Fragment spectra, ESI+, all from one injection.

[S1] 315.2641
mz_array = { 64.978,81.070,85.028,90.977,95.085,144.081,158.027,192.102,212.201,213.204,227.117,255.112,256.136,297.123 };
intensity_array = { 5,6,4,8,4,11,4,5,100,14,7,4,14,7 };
annotation = ["","C6H9+","C4H5O2+","","C7H11+","C10H10N+ loss of C7H25NO3","","","C13H26NO+ loss of C4H9NO2","","","","",""]
Annotation: Likely formula C17H34N2O3 ([M+H]+, ion C17H35N2O3+). Class: Carboxylic acids and derivatives. Estimated probability 0.88. RT = 3.7 min.
Candidates, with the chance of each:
  0.20 2-[3-(decanoylamino)propyl-dimethylazaniumyl]acetate, CCCCCCCCCC(=O)NCCC[N+](C)(C)CC(=O)[O-] as [M+H]+
  0.11 carboxymethyl-[3-(decanoylamino)propyl]-dimethylazanium, CCCCCCCCCC(=O)NCCC[N+](C)(C)CC(=O)O as [M]+
  0.69 none of these

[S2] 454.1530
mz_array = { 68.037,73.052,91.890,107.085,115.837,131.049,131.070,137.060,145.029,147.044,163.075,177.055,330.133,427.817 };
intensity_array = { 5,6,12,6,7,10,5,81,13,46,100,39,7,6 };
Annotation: By mass alone: 137.060 C8H9O2+, 131.070 C6H11O3+. Formula candidates: C21H28NO8S+, score 0.40. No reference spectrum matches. RT = 3.8 min

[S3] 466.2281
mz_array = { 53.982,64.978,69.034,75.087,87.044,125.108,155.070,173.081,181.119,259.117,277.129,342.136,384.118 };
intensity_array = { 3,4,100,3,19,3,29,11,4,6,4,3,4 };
annotation = ["","","C4H5O+","","C4H7O2+","","C8H11O3+","C8H13O4+","","C12H19O6+","C12H21O7+ loss of C8H15NO4","",""]
Annotation: [M+NH4]+ of C20H32O11; best candidate, uncertain: CC(O)CC(=O)OC(C)CC(=O)OC(C)CC(=O)OC(C)CC(=O)OC(C)CC(=O)O. Class: Carboxylic acids and derivatives. Estimated probability 0.66. RT = 3.8 min.
Candidates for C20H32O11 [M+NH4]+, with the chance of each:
  0.66 CC(O)CC(=O)OC(C)CC(=O)OC(C)CC(=O)OC(C)CC(=O)OC(C)CC(=O)O
  0.34 none of these

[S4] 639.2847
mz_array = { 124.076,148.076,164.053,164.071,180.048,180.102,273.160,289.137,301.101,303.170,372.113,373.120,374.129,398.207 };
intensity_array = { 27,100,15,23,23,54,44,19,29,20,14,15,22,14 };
annotation = ["C7H10NO+","C9H10NO+","C9H10NS+","C9H10NO2+","C9H10NOS+","C10H14NO2+","C16H21N2O2+","C16H21N2OS+","","C17H23N2O3+","C16H22NO7S+","C16H23NO7S+•","C19H22N2O4S+•",""]
Annotation: Best ion formula, uncertain: C33H43N4O7S+. Estimated probability 0.55. RT = 3.8 min

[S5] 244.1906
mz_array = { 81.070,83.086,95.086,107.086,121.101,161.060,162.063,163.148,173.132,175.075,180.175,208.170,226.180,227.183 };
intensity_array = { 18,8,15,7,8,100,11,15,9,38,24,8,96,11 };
annotation = ["C6H9+ loss of C7H17NO3","C6H11+ loss of C7H15NO3","C7H11+ loss of C6H15NO3","C8H11+ loss of C5H15NO3","C9H13+ loss of C4H13NO3","","","C12H19+ loss of CH7NO3","C13H17+ loss of H9NO3","","C12H22N+ loss of CH2O2 + H2O","C13H22NO+ loss of 2 H2O","C13H24NO2+ loss of H2O",""]
Annotation: The ion is C13H26NO3+. Estimated probability 0.98. RT = 3.8 min

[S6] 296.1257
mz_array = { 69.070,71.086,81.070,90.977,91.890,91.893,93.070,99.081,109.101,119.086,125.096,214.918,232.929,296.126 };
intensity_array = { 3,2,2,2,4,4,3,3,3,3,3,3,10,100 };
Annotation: By mass alone: 125.096 C8H13O+, 119.086 C9H11+, 109.101 C8H13+, 99.081 C6H11O+, 93.070 C7H9+, 81.070 C6H9+, 71.086 C5H11+, 69.070 C5H9+. No confident formula. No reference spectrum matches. RT = 3.9 min

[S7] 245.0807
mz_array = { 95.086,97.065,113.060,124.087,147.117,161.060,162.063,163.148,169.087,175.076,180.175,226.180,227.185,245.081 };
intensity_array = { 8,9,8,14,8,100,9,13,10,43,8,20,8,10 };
annotation = ["","C6H9O+ loss of C8H4O3","C6H9O2+ loss of C8H4O2","","","C10H9O2+ loss of C4H4O2","","","","C11H11O2+ loss of C3H2O2","","","","C14H13O4+ (precursor)"]
Annotation: The ion is C14H13O4+. A better scan would help confirm this. Estimated probability 0.98. RT = 3.9 min.
Candidates, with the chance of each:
  0.08 COc1cc(C=CC2CC(O)=CC(=O)O2)ccc1O as [M+H-H2O]+
  0.03 COc1ccc(C=Cc2cc(=O)cc(O)o2)cc1 as [M+H]+ (in silico)
  0.89 none of these

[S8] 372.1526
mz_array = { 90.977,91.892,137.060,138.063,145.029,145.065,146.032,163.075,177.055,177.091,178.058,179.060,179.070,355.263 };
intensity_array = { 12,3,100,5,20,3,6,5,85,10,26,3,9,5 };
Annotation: By mass alone: 137.060 C8H9O2+. Formula candidates: C17H23N3NaO5+, score 0.10. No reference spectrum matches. RT = 3.9 min

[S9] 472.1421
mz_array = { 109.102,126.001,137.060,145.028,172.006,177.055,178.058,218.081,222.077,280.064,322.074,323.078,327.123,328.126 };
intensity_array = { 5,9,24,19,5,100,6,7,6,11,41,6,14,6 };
annotation = ["C8H13+","C5H4NOS+","C8H9O2+","C9H5O2+","C6H6NO3S+","C10H9O3+","","C12H12NO3+","C11H12NO4+","C13H14NO4S+ loss of C11H12O3","C15H16NO5S+ loss of C9H10O2","","C19H19O5+ loss of C5H7NO2S",""]
Annotation: Likely formula C24H25NO7S ([M+H]+, ion C24H26NO7S+). Estimated probability 0.80. RT = 3.9 min.
Candidates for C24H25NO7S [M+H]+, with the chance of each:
  0.12 COc1cc(C=CC(=O)C=C(C=Cc2ccc(O)c(OC)c2)NC(CS)C(=O)O)ccc1O
  0.88 none of these

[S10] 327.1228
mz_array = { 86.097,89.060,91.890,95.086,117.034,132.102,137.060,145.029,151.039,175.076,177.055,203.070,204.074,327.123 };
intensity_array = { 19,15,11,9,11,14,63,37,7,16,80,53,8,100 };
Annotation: By mass alone: 151.039 C8H7O3+, 137.060 C8H9O2+, 132.102 C6H14NO2+, 95.086 C7H11+, 89.060 C4H9O2+, 86.097 C5H12N+. No confident formula. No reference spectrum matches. RT = 4.0 min

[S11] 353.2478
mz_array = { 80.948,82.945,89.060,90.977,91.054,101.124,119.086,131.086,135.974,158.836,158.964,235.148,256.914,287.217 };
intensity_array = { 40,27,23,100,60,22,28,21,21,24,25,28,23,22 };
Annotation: The ion is C24H33O2+. A better scan would help confirm this. RT = 4.1 min

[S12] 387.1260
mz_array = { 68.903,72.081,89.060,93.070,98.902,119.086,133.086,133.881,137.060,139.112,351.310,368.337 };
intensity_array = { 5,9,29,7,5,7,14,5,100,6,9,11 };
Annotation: Formula candidates: C15H24NaO10+, score 0.52; C21H23O5S+, score 0.30. If right, neutral C15H24O10, [M+Na]+. If C15H24NaO10+: fragments: 139.112 C9H15O+, 137.060 C8H9O2+, 133.086 C6H13O3+, 119.086 C9H11+, 93.070 C7H9+, 89.060 C4H9O2+. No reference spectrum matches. RT = 4.2 min

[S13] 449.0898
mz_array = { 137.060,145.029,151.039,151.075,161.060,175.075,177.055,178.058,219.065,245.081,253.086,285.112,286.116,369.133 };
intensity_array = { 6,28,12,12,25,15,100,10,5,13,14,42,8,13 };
annotation = ["C8H9O2+","C9H5O2+","C8H7O3+","C9H11O2+ (*C=Cc1ccc(O)c(OC)c1)","C10H9O2+","C11H11O2+","C10H9O3+ feruloyl acylium","","C12H11O4+ (*C(=O)CC(=O)C=Cc1ccc(O)c(OC)c1)","C14H13O4+ (*C=CC(=O)CC(=O)C=Cc1ccc(O)c(OC)c1)","C16H13O3+ loss of C5H8O6S","C17H17O4+ loss of C4H4O5S","","C21H21O6+ (*Oc1ccc(C=CC(=O)CC(=O)C=Cc2ccc(O)c(OC)c2)cc1OC)"]
Annotation: Likely curcumin sulfate, COc1cc(C=CC(=O)CC(=O)C=Cc2ccc(OS(=O)(=O)O)c(OC)c2)ccc1O (C21H20O9S, [M+H]+). Estimated probability 0.80. RT = 4.2 min.
Candidates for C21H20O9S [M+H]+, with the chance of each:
  0.80 curcumin sulfate, COc1cc(C=CC(=O)CC(=O)C=Cc2ccc(OS(=O)(=O)O)c(OC)c2)ccc1O
  0.20 none of these

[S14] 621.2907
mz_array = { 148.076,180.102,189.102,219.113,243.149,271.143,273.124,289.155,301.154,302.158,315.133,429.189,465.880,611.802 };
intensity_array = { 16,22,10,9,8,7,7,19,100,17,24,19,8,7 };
annotation = ["C9H10NO+","C10H14NO2+","C11H13N2O+","C12H15N2O2+","C15H19N2O+","","C15H17N2O3+","C16H21N2O3+","C17H21N2O3+","","C17H19N2O4+","C22H27N3O6+•","",""]
Annotation: Likely formula C33H40N4O8 ([M+H]+, ion C33H41N4O8+). A better scan would help confirm this. Estimated probability 0.75. RT = 4.2 min

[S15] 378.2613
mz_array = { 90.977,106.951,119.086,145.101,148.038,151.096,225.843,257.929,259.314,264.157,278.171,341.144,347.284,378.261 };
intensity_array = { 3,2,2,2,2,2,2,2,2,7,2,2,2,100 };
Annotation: Best ion formula, uncertain: C20H37NNaO4+. A better scan would help confirm this. RT = 4.3 min

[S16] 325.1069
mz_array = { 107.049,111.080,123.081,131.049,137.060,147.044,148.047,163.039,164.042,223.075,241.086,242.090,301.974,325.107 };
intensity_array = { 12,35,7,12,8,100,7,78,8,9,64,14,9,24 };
annotation = ["C7H7O+","C7H11O+","C8H11O+","C9H7O+ loss of C10H10O4","C8H9O2+ loss of C11H8O3","C9H7O2+ loss of C10H10O3","","C9H7O3+ loss of C10H10O2","","C15H11O2+ loss of C4H6O3","C15H13O3+ loss of C4H4O2","","","C19H17O5+ (precursor)"]
Annotation: Tentatively O=C(C=Cc1ccc(O)cc1)CC(=O)C=Cc1ccc(O)c(O)c1 or a related isomer (C19H16O5, [M+H]+). Estimated probability 0.52. RT = 4.3 min.
Candidates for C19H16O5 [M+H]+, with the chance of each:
  0.32 O=C(C=Cc1ccc(O)cc1)CC(=O)C=Cc1ccc(O)c(O)c1
  0.06 O=C(C=Cc1ccccc1O)C=C(O)C=Cc1ccc(O)c(O)c1
  0.04 O=C(C=Cc1ccc(O)cc1)CC(=O)C=Cc1c(O)cccc1O
  0.58 none of these

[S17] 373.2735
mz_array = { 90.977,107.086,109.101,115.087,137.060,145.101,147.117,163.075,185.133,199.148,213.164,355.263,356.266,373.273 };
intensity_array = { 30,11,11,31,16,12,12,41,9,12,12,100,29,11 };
annotation = ["","C8H11+","C8H13+","","C8H9O2+","C11H13+","C11H15+","C10H11O2+","C14H17+ loss of C10H20O3","C15H19+ loss of C9H18O3","C16H21+ loss of C8H16O3","C24H35O2+ loss of H2O","","C24H37O3+ (precursor)"]
Annotation: [M+H-2H2O]+ of C24H40O5; best candidate, uncertain: cholic acid, CC(CCC(=O)O)C1CCC2C3C(O)CC4CC(O)CCC4(C)C3CC(O)C12C. Class: Steroids and steroid derivatives. Estimated probability 0.58. RT = 4.3 min.
Candidates, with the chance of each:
  0.58 cholic acid, CC(CCC(=O)O)C1CCC2C3C(O)CC4CC(O)CCC4(C)C3CC(O)C12C as [M+H-2H2O]+
  0.09 Apocholic acid, CC(CCC(=O)O)C1CCC2=C3CCC4CC(O)CCC4(C)C3CC(O)C21C as [M+H-H2O]+
  0.05 CC(C(=O)OCCO)C1CCC2C3C(O)CC4CC(O)CCC4(C)C3CCC12C as [M+H-2H2O]+
  0.03 avicholic acid, CC(CCC(=O)O)C1C(O)CC2C3C(O)CC4CC(O)CCC4(C)C3CCC21C as [M+H-2H2O]+
  0.25 none of these

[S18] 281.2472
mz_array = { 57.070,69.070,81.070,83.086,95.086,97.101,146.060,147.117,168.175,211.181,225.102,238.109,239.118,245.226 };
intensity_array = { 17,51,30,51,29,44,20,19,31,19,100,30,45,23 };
annotation = ["C4H9+","C5H9+","C6H9+","C6H11+ loss of C12H22O2","C7H11+ loss of C11H22O2","C7H13+ loss of C11H20O2","","C11H15+ loss of C7H18O2","","","","","","C18H29+ loss of 2 H2O"]
Annotation: The ion is C18H33O2+. Estimated probability 0.99. RT = 4.5 min

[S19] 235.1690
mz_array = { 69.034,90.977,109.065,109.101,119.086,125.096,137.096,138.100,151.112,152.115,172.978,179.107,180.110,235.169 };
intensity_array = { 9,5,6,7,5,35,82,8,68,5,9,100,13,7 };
annotation = ["C4H5O+ loss of C11H18O","","C7H9O+ loss of C8H14O","C8H13+ loss of C7H10O2","C9H11+ loss of C6H12O2","C8H13O+ loss of C7H10O","C9H13O+ loss of C6H10O","","C10H15O+ loss of C5H8O","","","C11H15O2+ loss of C4H8","","C15H23O2+ (precursor)"]
Annotation: Likely formula C15H22O2 ([M+H]+, ion C15H23O2+). Estimated probability 0.71. RT = 4.6 min.
Candidates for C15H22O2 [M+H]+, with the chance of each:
  0.25 CC(C)=CC(=O)CC(C)C1CCC(C)=CC1=O
  0.04 3,7,11-trimethyl-9-oxododeca-2,7,10-trienal, CC(C)=CC(=O)C=C(C)CCCC(C)=CC=O
  0.03 CC(C)=CC(=O)CC1(C)C2CCC1(C)C(=O)C2
  0.68 none of these

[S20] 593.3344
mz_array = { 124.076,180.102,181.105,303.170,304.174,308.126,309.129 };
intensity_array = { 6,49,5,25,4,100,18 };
annotation = ["C7H10NO+","C10H14NO2+","","C17H23N2O3+","","C16H20O6+•",""]
Annotation: [M+H]+ of C33H44N4O6; best candidate, uncertain: Urobilinogen, CCC1=C(C)C(Cc2[nH]c(Cc3[nH]c(CC4NC(=O)C(C)=C4CC)c(C)c3CCC(=O)O)c(CCC(=O)O)c2C)NC1=O. Class: Tetrapyrroles and derivatives. Estimated probability 0.63. RT = 4.6 min.
Candidates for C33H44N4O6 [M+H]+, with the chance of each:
  0.63 Urobilinogen, CCC1=C(C)C(Cc2[nH]c(Cc3[nH]c(CC4NC(=O)C(C)=C4CC)c(C)c3CCC(=O)O)c(CCC(=O)O)c2C)NC1=O
  0.04 CCC1=C(C)C(Cc2[nH]c(Cc3[nH]c(CC4NC(=O)C(CC)=C4C)c(C)c3CCC(=O)O)c(CCC(=O)O)c2C)NC1=O
  0.33 none of these

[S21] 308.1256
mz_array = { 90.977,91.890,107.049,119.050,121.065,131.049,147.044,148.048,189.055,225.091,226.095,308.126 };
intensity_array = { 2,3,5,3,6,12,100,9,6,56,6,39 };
annotation = ["","","C7H7O+","","C8H9O+ loss of C9H10NNaO2","C9H7O+ loss of C8H12NNaO2","C9H7O2+ (*C=Cc1ccc2c(c1)OCO2)","","C11H9O3+ loss of C6H10NNa","C15H13O2+ loss of C2H6NNaO","","C17H19NNaO3+ (precursor)"]
Annotation: Likely Piperine, O=C(C=CC=Cc1ccc2c(c1)OCO2)N1CCCCC1 (C17H19NO3, [M+Na]+). Class: Benzodioxoles. Another ion of the same compound would help confirm this. Estimated probability 0.86. RT = 4.7 min

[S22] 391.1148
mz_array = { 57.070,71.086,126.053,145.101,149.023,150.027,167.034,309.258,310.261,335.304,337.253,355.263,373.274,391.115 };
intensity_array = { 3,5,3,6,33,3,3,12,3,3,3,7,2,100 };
annotation = ["C4H9+","C5H11+","","C11H13+","C8H5O3+","","C8H7O4+","","","","","","","C21H20NaO6+ (precursor)"]
Annotation: Likely formula C21H20O6 ([M+Na]+, ion C21H20NaO6+). Estimated probability 0.83. RT = 4.7 min

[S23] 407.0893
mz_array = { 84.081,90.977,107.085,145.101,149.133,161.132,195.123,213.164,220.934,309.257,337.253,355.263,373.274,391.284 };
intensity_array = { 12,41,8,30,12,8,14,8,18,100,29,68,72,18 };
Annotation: By mass alone: 161.132 C12H17+, 149.133 C11H17+, 145.101 C11H13+, 107.085 C8H11+, 84.081 C5H10N+. No confident formula. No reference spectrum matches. RT = 4.7 min

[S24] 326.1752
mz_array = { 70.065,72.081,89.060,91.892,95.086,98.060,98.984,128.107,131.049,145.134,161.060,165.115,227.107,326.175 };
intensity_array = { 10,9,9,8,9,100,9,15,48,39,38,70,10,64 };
annotation = ["C4H8N+","C4H10N+","","","C7H11+","C5H8NO+","","C7H14NO+ loss of C13H10O2","C9H7O+ loss of C11H17NO2","","C10H9O2+ loss of C10H15NO","C10H15NO+•","C15H15O2+ loss of C5H9NO","C20H24NO3+ (precursor)"]
Annotation: [M+H]+ of C20H23NO3; best candidate, uncertain: O=C(C=CC=CCCC=Cc1ccc2c(c1)OCO2)N1CCCC1. Class: Benzodioxoles. Estimated probability 0.63. RT = 5.1 min.
Candidates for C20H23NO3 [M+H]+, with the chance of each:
  0.63 O=C(C=CC=CCCC=Cc1ccc2c(c1)OCO2)N1CCCC1
  0.37 none of these

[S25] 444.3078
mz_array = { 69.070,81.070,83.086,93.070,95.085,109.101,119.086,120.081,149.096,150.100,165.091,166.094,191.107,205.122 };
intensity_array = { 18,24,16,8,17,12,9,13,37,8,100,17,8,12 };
annotation = ["C5H9+","C6H9+","C6H11+","C7H9+","C7H11+","C8H13+","C9H11+","","C10H13O+","","C10H13O2+","","C12H15O2+","C13H17O2+"]
Annotation: Likely formula C20H43O7P ([M+NH4]+, ion C20H47NO7P+). A better scan would help confirm this. Estimated probability 0.81. RT = 5.6 min

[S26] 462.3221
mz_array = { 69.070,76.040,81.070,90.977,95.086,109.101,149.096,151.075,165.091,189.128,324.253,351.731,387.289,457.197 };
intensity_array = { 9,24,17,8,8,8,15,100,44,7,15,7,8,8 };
annotation = ["C5H9+","C2H6NO2+","C6H9+","","C7H11+","C8H13+","C10H13O+","C9H11O2+","C10H13O2+","C13H17O+","C19H34NO3+ loss of C8H10O2","","C25H39O3+ loss of C2H5NO2",""]
Annotation: Best ion formula, uncertain: C27H44NO5+. Estimated probability 0.76. RT = 5.7 min

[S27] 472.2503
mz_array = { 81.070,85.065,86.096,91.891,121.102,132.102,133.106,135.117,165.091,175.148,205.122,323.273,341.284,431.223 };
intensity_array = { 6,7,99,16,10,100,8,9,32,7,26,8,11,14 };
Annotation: By mass alone: 165.091 C10H13O2+, 135.117 C10H15+, 132.102 C6H14NO2+, 121.102 C9H13+, 86.096 C5H12N+, 85.065 C5H9O+, 81.070 C6H9+. No confident formula. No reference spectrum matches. RT = 5.8 min

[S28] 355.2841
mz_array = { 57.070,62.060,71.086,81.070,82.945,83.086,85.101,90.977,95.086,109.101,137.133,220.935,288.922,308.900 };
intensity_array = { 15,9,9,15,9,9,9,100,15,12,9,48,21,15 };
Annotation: The ion is C21H39O4+. A better scan would help confirm this. Some main peaks are unassigned, so the spectrum may be mixed. RT = 5.8 min

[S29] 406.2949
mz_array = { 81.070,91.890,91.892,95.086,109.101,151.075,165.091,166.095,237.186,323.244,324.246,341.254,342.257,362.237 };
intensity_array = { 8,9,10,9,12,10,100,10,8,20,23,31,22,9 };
annotation = ["C6H9+","","","C7H11+","C8H13+","C9H11O2+","C10H13O2+","","C15H25O2+ loss of C9H15NO2","","C23H32O+•","","",""]
Annotation: Best ion formula, uncertain: C24H40NO4+. Estimated probability 0.90. RT = 5.9 min

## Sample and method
Sample origin: Homo sapiens
MS platform: Q Exactive
Preparation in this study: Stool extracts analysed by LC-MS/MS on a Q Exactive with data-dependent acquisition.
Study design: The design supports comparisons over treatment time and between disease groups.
Material: feces
Time: week 2
Clinical group: ulcerative colitis
Data set: Untargeted Metabolomics Samples UCSD
MassIVE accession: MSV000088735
